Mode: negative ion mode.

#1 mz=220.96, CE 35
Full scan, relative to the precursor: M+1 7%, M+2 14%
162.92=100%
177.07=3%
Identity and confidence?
Ion formula probably C8H5Cl2O3-. What was isolated is the M+2 isotope of that ion. Retention time: 41.7 min.

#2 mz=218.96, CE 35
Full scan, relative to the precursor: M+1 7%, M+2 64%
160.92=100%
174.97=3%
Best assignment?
Ion formula C8H5Cl2O3-; adduct and structure open. This scan alone may not settle the call. Retention time: 41.8 min.

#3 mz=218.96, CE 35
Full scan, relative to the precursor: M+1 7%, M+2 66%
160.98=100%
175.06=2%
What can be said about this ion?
Ion formula probably C8H5Cl2O3-. This scan alone may not settle the call. Retention time: 41.7 min.

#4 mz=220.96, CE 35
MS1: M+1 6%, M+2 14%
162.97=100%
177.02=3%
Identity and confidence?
Ion formula probably C8H5Cl2O3-. What was isolated is the M+2 isotope of that ion. Retention time: 41.9 min.

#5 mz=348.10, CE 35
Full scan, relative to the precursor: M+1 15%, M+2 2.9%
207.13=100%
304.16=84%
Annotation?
Ion formula probably C16H18N3O4S-. This scan alone may not settle the call. Retention time: 41.9 min.

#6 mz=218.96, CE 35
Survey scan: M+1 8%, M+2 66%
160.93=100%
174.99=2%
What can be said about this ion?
Ion formula C8H5Cl2O3-; adduct and structure open. This scan alone may not settle the call. Retention time: 41.6 min.

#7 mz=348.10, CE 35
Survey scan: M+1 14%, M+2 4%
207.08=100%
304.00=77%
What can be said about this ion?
[M-H]- of C16H19N3O4S; a weak lead is Ampicillin, CC1(C)SC2C(NC(=O)C(N)c3ccccc3)C(=O)N2C1C(=O)O or something close to it. This scan alone may not settle the call. Retention time: 41.8 min.
Structure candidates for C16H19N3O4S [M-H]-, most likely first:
Ampicillin, CC1(C)SC2C(NC(=O)C(N)c3ccccc3)C(=O)N2C1C(=O)O: 0.56
CC1(C)SC2CN(NC(=O)Cc3ccccc3)C(=O)N2C1C(=O)O: 0.06
Penicillin T, CC1(C)SC2C(NC(=O)Cc3ccc(N)cc3)C(=O)N2C1C(=O)O: 0.06
cephradine, CC1=C(C(=O)O)N2C(=O)C(NC(=O)C(N)C3=CCC=CC3)C2SC1: 0.04
none of these: 0.28

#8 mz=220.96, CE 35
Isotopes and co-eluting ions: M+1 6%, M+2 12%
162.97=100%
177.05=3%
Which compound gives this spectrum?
Ion formula probably C8H5Cl2O3-. What was isolated is the M+2 isotope of that ion. Retention time: 41.8 min.

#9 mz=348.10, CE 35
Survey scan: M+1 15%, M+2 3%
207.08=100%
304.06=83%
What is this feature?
Ion formula probably C16H18N3O4S-. This scan alone may not settle the call. Retention time: 41.6 min.

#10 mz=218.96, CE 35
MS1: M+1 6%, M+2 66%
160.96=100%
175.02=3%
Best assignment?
Ion formula C8H5Cl2O3-; adduct and structure open. Retention time: 41.8 min.

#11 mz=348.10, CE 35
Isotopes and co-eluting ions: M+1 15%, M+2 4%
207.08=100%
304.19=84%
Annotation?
[M-H]- of C16H19N3O4S; a weak lead is Ampicillin, CC1(C)SC2C(NC(=O)C(N)c3ccccc3)C(=O)N2C1C(=O)O or something close to it. This scan alone may not settle the call. Retention time: 41.8 min.
Structure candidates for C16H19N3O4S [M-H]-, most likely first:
Ampicillin, CC1(C)SC2C(NC(=O)C(N)c3ccccc3)C(=O)N2C1C(=O)O: 0.56
CC1(C)SC2CN(NC(=O)Cc3ccccc3)C(=O)N2C1C(=O)O: 0.06
Penicillin T, CC1(C)SC2C(NC(=O)Cc3ccc(N)cc3)C(=O)N2C1C(=O)O: 0.06
cephradine, CC1=C(C(=O)O)N2C(=O)C(NC(=O)C(N)C3=CCC=CC3)C2SC1: 0.04
none of these: 0.28

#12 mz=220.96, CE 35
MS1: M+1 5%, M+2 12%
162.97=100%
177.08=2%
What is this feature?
[M-H]- of C8H6Cl2O3; a weak lead is 2,4-Dichlorophenoxyacetic acid, O=C(O)COc1ccc(Cl)cc1Cl or something close to it. What was isolated is the M+2 isotope of that ion. Retention time: 41.8 min.

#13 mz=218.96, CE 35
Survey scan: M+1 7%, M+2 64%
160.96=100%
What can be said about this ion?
Ion formula probably C8H5Cl2O3-. Retention time: 41.8 min.

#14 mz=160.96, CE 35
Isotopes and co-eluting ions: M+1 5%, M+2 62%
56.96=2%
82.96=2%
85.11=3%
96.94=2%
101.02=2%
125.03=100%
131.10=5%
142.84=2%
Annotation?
Ion formula probably C6H3Cl2O-. This scan alone may not settle the call. Retention time: 41.6 min.

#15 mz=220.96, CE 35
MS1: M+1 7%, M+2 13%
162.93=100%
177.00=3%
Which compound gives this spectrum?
Ion formula probably C8H5Cl2O3-. What was isolated is the M+2 isotope of that ion. Retention time: 41.8 min.

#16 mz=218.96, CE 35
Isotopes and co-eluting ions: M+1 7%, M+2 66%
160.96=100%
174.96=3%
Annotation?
Ion formula C8H5Cl2O3-; adduct and structure open. This scan alone may not settle the call. Retention time: 41.7 min.

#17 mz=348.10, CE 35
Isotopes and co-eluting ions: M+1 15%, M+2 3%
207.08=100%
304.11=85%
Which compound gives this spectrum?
[M-H]- of C16H19N3O4S; a weak lead is Ampicillin, CC1(C)SC2C(NC(=O)C(N)c3ccccc3)C(=O)N2C1C(=O)O or something close to it. This scan alone may not settle the call. Retention time: 41.7 min.
Structure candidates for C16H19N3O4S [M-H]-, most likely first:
Ampicillin, CC1(C)SC2C(NC(=O)C(N)c3ccccc3)C(=O)N2C1C(=O)O: 0.56
CC1(C)SC2CN(NC(=O)Cc3ccccc3)C(=O)N2C1C(=O)O: 0.06
Penicillin T, CC1(C)SC2C(NC(=O)Cc3ccc(N)cc3)C(=O)N2C1C(=O)O: 0.06
cephradine, CC1=C(C(=O)O)N2C(=O)C(NC(=O)C(N)C3=CCC=CC3)C2SC1: 0.04
none of these: 0.28

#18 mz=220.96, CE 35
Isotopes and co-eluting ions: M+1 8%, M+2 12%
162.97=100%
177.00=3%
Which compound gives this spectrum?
Ion formula probably C8H5Cl2O3-. What was isolated is the M+2 isotope of that ion. Retention time: 41.7 min.

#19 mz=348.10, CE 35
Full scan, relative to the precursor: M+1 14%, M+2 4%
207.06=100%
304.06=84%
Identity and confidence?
[M-H]- of C16H19N3O4S; a weak lead is Ampicillin, CC1(C)SC2C(NC(=O)C(N)c3ccccc3)C(=O)N2C1C(=O)O or something close to it. Retention time: 41.8 min.
Structure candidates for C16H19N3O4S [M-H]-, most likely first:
Ampicillin, CC1(C)SC2C(NC(=O)C(N)c3ccccc3)C(=O)N2C1C(=O)O: 0.49
Penicillin T, CC1(C)SC2C(NC(=O)Cc3ccc(N)cc3)C(=O)N2C1C(=O)O: 0.05
none of these: 0.46

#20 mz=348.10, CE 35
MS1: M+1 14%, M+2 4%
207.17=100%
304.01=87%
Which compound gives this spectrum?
Ion formula probably C16H18N3O4S-. This scan alone may not settle the call. Retention time: 41.7 min.

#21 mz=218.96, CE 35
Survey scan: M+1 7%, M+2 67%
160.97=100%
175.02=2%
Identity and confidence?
Ion formula probably C8H5Cl2O3-. Retention time: 41.7 min.

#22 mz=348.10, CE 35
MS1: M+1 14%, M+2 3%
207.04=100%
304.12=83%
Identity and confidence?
[M-H]- of C16H19N3O4S; a weak lead is Ampicillin, CC1(C)SC2C(NC(=O)C(N)c3ccccc3)C(=O)N2C1C(=O)O or something close to it. This scan alone may not settle the call. Retention time: 41.7 min.
Structure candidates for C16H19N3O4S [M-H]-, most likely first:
Ampicillin, CC1(C)SC2C(NC(=O)C(N)c3ccccc3)C(=O)N2C1C(=O)O: 0.56
CC1(C)SC2CN(NC(=O)Cc3ccccc3)C(=O)N2C1C(=O)O: 0.06
Penicillin T, CC1(C)SC2C(NC(=O)Cc3ccc(N)cc3)C(=O)N2C1C(=O)O: 0.06
cephradine, CC1=C(C(=O)O)N2C(=O)C(NC(=O)C(N)C3=CCC=CC3)C2SC1: 0.04
none of these: 0.28

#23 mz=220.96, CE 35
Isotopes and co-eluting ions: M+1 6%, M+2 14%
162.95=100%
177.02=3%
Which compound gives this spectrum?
Ion formula C8H5Cl2O3-; adduct and structure open. What was isolated is the M+2 isotope of that ion. Retention time: 41.6 min.

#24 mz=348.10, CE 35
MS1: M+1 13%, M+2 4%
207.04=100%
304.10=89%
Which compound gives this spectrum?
[M-H]- of C16H19N3O4S; a weak lead is Ampicillin, CC1(C)SC2C(NC(=O)C(N)c3ccccc3)C(=O)N2C1C(=O)O or something close to it. This scan alone may not settle the call. Retention time: 41.9 min.
Structure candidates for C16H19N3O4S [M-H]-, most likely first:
Ampicillin, CC1(C)SC2C(NC(=O)C(N)c3ccccc3)C(=O)N2C1C(=O)O: 0.56
CC1(C)SC2CN(NC(=O)Cc3ccccc3)C(=O)N2C1C(=O)O: 0.06
Penicillin T, CC1(C)SC2C(NC(=O)Cc3ccc(N)cc3)C(=O)N2C1C(=O)O: 0.06
cephradine, CC1=C(C(=O)O)N2C(=O)C(NC(=O)C(N)C3=CCC=CC3)C2SC1: 0.04
none of these: 0.28

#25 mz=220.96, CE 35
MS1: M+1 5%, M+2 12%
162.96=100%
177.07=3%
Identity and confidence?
Ion formula C8H5Cl2O3-; adduct and structure open. What was isolated is the M+2 isotope of that ion. Retention time: 41.7 min.

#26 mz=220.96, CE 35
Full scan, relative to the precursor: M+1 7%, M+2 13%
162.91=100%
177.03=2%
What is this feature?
Ion formula probably C8H5Cl2O3-. What was isolated is the M+2 isotope of that ion. Retention time: 41.6 min.

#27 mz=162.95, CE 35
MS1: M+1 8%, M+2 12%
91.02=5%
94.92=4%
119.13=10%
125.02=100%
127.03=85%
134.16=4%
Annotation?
Ion formula probably C6H3Cl2O-. What was isolated is the M+2 isotope of that ion. Retention time: 41.7 min.

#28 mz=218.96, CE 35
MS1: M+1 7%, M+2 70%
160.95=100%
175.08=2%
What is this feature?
Ion formula C8H5Cl2O3-; adduct and structure open. This scan alone may not settle the call. Retention time: 41.9 min.

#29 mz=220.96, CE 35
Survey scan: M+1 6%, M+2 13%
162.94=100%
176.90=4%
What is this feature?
Ion formula probably C8H5Cl2O3-. What was isolated is the M+2 isotope of that ion. Retention time: 41.7 min.

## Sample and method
Listed for the study as a whole: Jatropha curcas, blank sample
MS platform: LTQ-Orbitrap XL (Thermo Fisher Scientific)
Run details: dev stage: stage 1 (female flower-buds); tissue: fruit; isolate: KDRI2022_SE15_JC0001; organism: Jatropha curcas
Project: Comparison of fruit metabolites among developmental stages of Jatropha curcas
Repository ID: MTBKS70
